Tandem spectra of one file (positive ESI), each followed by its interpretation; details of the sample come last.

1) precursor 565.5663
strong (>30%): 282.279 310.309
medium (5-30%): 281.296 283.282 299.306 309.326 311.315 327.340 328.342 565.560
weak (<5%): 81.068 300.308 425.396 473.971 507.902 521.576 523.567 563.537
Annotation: Likely N-[2-(hexadecanoylamino)ethyl]octadecanamide, CCCCCCCCCCCCCCCCCC(=O)NCCNC(=O)CCCCCCCCCCCCCCC or a close isomer (C36H72N2O2, [M+H]+). RT 10.3 min.
Structure candidates for C36H72N2O2 [M+H]+, most likely first: 72% N-[2-(hexadecanoylamino)ethyl]octadecanamide, CCCCCCCCCCCCCCCCCC(=O)NCCNC(=O)CCCCCCCCCCCCCCC; 28% none of these
Annotated peaks: 327.340: C20H43N2O+; 310.309: C20H40NO+; 309.326: C20H41N2+; 299.306: C18H39N2O+; 282.279: C18H36NO+; 281.296: C18H37N2+

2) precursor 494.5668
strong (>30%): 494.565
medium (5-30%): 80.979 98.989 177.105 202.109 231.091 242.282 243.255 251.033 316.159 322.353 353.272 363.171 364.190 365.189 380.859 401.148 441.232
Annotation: Ion formula probably C34H72N+. A better scan would help confirm this. Much of the strong signal is not assigned to this ion. RT 8.4 min.

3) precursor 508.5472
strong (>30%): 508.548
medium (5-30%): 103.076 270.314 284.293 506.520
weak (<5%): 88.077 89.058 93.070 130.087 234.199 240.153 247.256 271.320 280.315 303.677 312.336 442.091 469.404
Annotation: Ion formula probably C34H70NO+. A better scan would help confirm this. RT 9.8 min.

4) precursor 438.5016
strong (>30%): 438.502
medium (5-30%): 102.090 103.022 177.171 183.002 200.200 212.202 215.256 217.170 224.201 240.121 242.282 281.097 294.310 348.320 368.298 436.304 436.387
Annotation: Ion formula probably C30H64N+. A better scan would help confirm this. RT 10.4 min.

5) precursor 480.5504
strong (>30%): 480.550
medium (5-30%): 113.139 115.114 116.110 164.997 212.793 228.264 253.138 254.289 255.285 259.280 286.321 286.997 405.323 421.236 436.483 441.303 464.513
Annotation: Ion formula probably C33H70N+. A better scan would help confirm this. RT 10.3 min.

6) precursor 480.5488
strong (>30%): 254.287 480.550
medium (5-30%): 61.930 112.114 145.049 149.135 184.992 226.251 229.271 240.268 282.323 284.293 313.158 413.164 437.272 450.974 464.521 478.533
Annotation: Ion formula probably C33H70N+. A better scan would help confirm this. RT 10.0 min.

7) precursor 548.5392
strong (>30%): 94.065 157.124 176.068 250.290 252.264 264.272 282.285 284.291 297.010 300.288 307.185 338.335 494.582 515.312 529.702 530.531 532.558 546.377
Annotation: The ion is C36H70NO2+. A better scan would help confirm this. Much of the strong signal is not assigned to this ion. RT 11.1 min.

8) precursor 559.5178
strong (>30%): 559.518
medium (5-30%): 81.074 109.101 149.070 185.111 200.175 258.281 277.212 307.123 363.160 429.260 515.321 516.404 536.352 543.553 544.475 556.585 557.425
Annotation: The ion is C34H68N2NaO2+. Another ion of the same compound would help confirm this. RT 10.4 min.

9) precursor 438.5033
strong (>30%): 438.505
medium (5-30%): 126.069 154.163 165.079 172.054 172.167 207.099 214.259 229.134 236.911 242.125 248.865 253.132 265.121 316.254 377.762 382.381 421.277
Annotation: Ion formula probably C30H64N+. A better scan would help confirm this. RT 10.3 min.

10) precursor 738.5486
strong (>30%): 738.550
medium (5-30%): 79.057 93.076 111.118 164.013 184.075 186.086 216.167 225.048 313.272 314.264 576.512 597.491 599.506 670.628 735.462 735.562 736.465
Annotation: No confident match or formula. RT 10.6 min.

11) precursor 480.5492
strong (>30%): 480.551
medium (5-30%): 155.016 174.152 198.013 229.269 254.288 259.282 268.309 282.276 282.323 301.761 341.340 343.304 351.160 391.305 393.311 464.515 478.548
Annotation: Ion formula probably C33H70N+. A better scan would help confirm this. RT 10.1 min.

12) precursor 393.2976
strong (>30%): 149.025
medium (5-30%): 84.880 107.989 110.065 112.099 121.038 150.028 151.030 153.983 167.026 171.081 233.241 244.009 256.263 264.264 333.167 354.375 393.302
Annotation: Ion formula probably C22H42NaO4+. A better scan would help confirm this. Much of the strong signal is not assigned to this ion. RT 9.8 min.

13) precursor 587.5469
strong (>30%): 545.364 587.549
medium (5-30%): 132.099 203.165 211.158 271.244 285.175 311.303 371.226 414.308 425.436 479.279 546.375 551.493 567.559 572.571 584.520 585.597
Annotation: Ion formula probably C36H72N2NaO2+. Another ion of the same compound would help confirm this. RT 10.1 min.

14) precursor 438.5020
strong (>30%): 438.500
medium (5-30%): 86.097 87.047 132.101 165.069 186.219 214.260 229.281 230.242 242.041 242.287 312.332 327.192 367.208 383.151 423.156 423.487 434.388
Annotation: Ion formula probably C30H64N+. A better scan would help confirm this. RT 10.6 min.

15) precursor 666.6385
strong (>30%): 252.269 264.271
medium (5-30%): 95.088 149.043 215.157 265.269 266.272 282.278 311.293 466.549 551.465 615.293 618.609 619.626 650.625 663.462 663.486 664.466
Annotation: The ion is C42H84NO4+. RT 10.1 min.

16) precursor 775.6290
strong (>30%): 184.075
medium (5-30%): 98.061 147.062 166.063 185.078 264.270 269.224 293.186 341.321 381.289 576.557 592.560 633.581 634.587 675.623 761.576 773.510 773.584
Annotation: Ion formula probably C43H88N2O7P+. RT 9.3 min.
Annotated peaks: 634.587: C37H81NO4P+; 341.321: C25H41+; 264.270: C18H34N+; 166.063: C5H13NO3P+; 98.061: C5H8NO+

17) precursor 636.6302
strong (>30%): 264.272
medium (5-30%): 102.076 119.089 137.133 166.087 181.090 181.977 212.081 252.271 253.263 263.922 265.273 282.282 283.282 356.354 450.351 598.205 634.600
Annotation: The ion is C41H82NO3+. Much of the strong signal is not assigned to this ion. RT 10.6 min.

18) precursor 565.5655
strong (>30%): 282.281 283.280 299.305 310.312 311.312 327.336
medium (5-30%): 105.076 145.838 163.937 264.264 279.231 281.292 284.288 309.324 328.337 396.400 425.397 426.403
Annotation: Ion formula probably C36H73N2O2+. Much of the strong signal is not assigned to this ion. RT 10.2 min.

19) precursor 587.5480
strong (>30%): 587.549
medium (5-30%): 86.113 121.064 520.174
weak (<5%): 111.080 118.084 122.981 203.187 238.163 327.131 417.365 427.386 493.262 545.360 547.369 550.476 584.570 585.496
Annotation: Ion formula probably C36H72N2NaO2+. Another ion of the same compound would help confirm this. RT 10.2 min.

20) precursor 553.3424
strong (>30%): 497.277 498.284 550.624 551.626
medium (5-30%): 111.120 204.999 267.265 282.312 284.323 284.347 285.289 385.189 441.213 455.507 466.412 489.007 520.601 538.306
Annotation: Mass differences fit C4H8 to 497.277. RT 10.6 min.

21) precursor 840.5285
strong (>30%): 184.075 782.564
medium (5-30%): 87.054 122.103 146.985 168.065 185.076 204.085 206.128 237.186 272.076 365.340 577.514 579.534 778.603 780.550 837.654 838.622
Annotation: Fragments with one fitting formula: 87.054 C3H7N2O+. RT 8.7 min.

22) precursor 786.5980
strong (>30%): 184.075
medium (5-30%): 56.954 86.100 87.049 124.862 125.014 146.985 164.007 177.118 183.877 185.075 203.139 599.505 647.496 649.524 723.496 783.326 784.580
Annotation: Ion formula probably C44H85NO8P+. RT 11.7 min.
Annotated peaks: 649.524: C43H69O4+; 647.496: C36H72O7P+; 184.075: C12H10NO+; 146.985: C4H4O4P+

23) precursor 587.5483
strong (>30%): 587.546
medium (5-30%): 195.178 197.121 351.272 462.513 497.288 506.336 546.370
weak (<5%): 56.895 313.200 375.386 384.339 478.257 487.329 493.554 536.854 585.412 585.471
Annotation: Ion formula probably C36H72N2NaO2+. Another ion of the same compound would help confirm this. RT 10.8 min.

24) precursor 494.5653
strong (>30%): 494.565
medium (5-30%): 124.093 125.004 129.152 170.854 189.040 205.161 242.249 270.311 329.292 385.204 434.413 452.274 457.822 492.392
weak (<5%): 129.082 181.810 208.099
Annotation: Ion formula probably C34H72N+. RT 8.5 min.

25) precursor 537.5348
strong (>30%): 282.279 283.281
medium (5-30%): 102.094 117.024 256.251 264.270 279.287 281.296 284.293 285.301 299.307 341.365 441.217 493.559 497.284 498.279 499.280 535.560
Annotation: Ion formula probably C34H69N2O2+. RT 10.4 min.
Structure candidates for C34H68N2O2 [M+H]+, most likely first: 29% N-[2-(hexadecanoylamino)ethyl]hexadecanamide, CCCCCCCCCCCCCCCC(=O)NCCNC(=O)CCCCCCCCCCCCCCC; 71% none of these
Annotated peaks: 299.307: C18H39N2O+; 284.293: C18H38NO+; 282.279: C18H36NO+; 281.296: C18H37N2+; 264.270: C18H34N+

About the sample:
Organism listed for the study: Homo sapiens
Mass spectrometer: maXis
Preparation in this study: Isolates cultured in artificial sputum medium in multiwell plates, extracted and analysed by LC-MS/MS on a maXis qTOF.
Material: culture
Medium: artificial sputum medium
Study: CF Strains ASM Media
